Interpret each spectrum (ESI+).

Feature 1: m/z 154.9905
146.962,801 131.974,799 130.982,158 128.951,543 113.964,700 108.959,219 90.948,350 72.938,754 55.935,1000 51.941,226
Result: Likely inorganic or metal-containing ion. Confidence 0.80. Retention time: 117 s.

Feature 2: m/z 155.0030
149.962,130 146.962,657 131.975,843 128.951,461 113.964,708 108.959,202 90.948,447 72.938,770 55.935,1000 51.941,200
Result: Likely inorganic or metal-containing ion. Confidence 0.80. Retention time: 151 s.

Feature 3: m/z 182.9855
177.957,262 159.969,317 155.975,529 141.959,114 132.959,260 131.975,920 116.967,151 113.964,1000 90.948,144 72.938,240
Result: Likely inorganic or metal-containing ion. Confidence 0.80. Retention time: 179 s.

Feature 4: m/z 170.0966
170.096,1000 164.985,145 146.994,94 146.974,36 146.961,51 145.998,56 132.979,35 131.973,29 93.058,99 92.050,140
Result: The ion is C12H12N+. A better scan would help confirm this. Retention time: 58 s.

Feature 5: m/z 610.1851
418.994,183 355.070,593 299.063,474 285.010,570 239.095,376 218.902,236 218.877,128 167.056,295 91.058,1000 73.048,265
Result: Likely siloxane background ion. Confidence 0.95. Retention time: 82 s.

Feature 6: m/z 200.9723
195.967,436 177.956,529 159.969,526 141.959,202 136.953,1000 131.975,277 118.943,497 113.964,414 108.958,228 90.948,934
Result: Likely inorganic or metal-containing ion. Confidence 0.80. Retention time: 75 s.

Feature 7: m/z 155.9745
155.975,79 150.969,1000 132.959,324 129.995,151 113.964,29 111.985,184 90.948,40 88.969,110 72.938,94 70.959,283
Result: Likely inorganic or metal-containing ion. Confidence 0.80. Retention time: 91 s.

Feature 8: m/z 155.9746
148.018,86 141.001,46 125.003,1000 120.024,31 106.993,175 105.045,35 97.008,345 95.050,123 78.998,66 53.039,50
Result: Likely inorganic or metal-containing ion. A better scan would help confirm this. Confidence 0.78. Retention time: 153 s.

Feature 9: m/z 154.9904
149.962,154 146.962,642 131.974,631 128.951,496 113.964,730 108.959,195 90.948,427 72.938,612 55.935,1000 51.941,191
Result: Likely inorganic or metal-containing ion. Confidence 0.80. Retention time: 137 s.

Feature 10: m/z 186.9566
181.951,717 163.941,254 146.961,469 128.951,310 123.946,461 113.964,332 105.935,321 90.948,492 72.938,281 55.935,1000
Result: Likely inorganic or metal-containing ion. Confidence 0.80. Retention time: 79 s.

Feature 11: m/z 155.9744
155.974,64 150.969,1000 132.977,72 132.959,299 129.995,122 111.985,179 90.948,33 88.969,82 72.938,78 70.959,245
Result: Likely inorganic or metal-containing ion. Confidence 0.80. Retention time: 60 s.

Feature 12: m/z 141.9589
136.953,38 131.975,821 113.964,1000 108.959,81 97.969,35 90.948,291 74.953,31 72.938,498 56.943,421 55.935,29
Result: Likely inorganic or metal-containing ion. Confidence 0.80. Retention time: 184 s.

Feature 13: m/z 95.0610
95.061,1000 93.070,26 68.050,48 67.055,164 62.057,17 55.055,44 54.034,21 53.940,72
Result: C5H7N2+; most likely C5H6N2 as [M+H]+. No structure assigned. Retention time: 185 s.

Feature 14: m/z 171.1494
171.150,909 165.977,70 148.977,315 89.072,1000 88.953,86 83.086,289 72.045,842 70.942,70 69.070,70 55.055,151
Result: C9H19N2O+; most likely C9H18N2O as [M+H]+. No structure assigned. Confidence 0.88. Retention time: 179 s.
Assigned peaks: 171.150: C9H19N2O+ (precursor) | 89.072: C3H9N2O+ loss of C6H10 | 83.086: C6H11+ loss of C3H8N2O | 72.045: C3H6NO+ loss of C6H13N | 69.070: C5H9+ loss of C4H10N2O | 55.055: C4H7+ loss of C5H12N2O
Structure candidates for C9H18N2O [M+H]+, most likely first: 3-Cyclohexyl-1,1-dimethylurea, CN(C)C(=O)NC1CCCCC1: 0.27 | none of these: 0.73

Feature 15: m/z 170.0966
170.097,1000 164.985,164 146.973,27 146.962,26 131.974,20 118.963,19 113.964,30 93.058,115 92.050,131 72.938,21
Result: The ion is C12H12N+. Retention time: 112 s.

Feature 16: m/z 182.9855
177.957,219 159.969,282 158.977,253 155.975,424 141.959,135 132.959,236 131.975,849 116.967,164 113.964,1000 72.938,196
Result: Likely inorganic or metal-containing ion. Confidence 0.80. Retention time: 96 s.

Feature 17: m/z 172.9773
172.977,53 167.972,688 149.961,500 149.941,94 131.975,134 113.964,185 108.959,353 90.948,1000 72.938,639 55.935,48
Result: Likely inorganic or metal-containing ion. Confidence 0.80. Retention time: 112 s.

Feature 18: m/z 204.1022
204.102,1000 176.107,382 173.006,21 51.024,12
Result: C12H14NO2+; most likely C12H13NO2 as [M+H]+. No structure assigned. Confidence 0.85. Retention time: 107 s.
Assigned peaks: 204.102: C12H14NO2+ (precursor) | 176.107: C11H14NO+ loss of CO

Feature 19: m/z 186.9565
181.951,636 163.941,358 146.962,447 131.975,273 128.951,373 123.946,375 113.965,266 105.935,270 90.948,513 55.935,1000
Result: Likely inorganic or metal-containing ion. Confidence 0.80. Retention time: 160 s.

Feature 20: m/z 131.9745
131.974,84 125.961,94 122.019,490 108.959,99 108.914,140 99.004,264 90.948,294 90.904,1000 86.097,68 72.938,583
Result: Likely inorganic or metal-containing ion. Confidence 0.80. Retention time: 114 s.

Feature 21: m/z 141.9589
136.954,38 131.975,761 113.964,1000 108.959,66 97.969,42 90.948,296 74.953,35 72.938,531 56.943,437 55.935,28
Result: Likely inorganic or metal-containing ion. Confidence 0.80. Retention time: 133 s.

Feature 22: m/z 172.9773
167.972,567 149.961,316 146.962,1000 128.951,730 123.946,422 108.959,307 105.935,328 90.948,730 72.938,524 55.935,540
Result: Likely inorganic or metal-containing ion. Confidence 0.80. Retention time: 49 s.

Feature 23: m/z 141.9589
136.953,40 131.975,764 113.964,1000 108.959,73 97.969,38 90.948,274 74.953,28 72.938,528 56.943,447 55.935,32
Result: Likely inorganic or metal-containing ion. Confidence 0.80. Retention time: 81 s.

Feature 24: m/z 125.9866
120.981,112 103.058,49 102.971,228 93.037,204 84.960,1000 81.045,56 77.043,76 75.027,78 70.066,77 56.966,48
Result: Likely calcium adduct ion: CaC3H4NO2+. Confidence 0.89. Retention time: 81 s.

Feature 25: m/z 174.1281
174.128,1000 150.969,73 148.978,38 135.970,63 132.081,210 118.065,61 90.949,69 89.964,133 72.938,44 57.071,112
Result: C12H16N+; most likely C12H15N as [M+H]+. No structure assigned. Retention time: 195 s.

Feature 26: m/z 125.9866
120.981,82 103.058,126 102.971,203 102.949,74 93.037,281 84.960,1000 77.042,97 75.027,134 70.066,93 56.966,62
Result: Likely inorganic or metal-containing ion. Confidence 0.80. Retention time: 189 s.

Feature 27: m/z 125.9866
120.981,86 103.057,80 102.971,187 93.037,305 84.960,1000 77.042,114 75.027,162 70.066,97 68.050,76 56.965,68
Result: Likely inorganic or metal-containing ion. Confidence 0.80. Retention time: 137 s.

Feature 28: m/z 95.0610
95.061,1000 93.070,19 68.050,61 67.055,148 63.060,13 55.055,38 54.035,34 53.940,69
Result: C5H7N2+; most likely C5H6N2 as [M+H]+. No structure assigned. Retention time: 129 s.

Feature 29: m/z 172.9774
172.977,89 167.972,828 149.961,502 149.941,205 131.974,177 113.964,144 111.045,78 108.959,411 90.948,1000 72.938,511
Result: Likely inorganic or metal-containing ion. Confidence 0.80. Retention time: 159 s.

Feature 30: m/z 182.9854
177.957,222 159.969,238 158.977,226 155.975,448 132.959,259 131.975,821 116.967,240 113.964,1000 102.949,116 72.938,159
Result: Likely inorganic or metal-containing ion. Confidence 0.80. Retention time: 70 s.

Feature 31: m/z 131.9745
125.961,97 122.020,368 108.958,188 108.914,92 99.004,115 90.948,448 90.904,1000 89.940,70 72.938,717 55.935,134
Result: Likely inorganic or metal-containing ion. Confidence 0.80. Retention time: 56 s.

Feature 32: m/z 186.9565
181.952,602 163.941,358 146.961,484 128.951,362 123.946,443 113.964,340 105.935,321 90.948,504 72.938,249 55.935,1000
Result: Likely inorganic or metal-containing ion. Confidence 0.80. Retention time: 186 s.

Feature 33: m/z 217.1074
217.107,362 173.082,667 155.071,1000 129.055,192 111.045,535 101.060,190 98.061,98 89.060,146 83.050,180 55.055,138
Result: Tentatively Lactone G (AA-DEG), O=C1CCCCC(=O)OCCOCCO1 (C10H16O5, [M+H]+). Confidence 0.61. Retention time: 72 s.
Assigned peaks: 217.107: C10H17O5+ (precursor) | 173.082: C8H13O4+ loss of C2H4O | 155.071: C8H11O3+ loss of C2H6O2 | 129.055: C6H9O3+ loss of C4H8O2 | 111.045: C6H7O2+ loss of C4H10O3 | 101.060: C5H9O2+ loss of C5H8O3 | 89.060: C4H9O2+ loss of C6H8O3 | 83.050: C5H7O+ loss of C5H10O4 | 55.055: C4H7+ loss of C6H10O5
Structure candidates for C10H16O5 [M+H]+, most likely first: Lactone G (AA-DEG), O=C1CCCCC(=O)OCCOCCO1: 0.61 | none of these: 0.39

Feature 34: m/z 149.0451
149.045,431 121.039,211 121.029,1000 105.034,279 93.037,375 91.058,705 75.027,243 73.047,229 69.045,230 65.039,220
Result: Not annotated. Retention time: 101 s.

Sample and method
Acquired on: Q Exactive HF
Sample metadata: run type: pooled QC
Dataset: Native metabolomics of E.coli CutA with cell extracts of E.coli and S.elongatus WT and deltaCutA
Keywords: CutA, native metabolomics
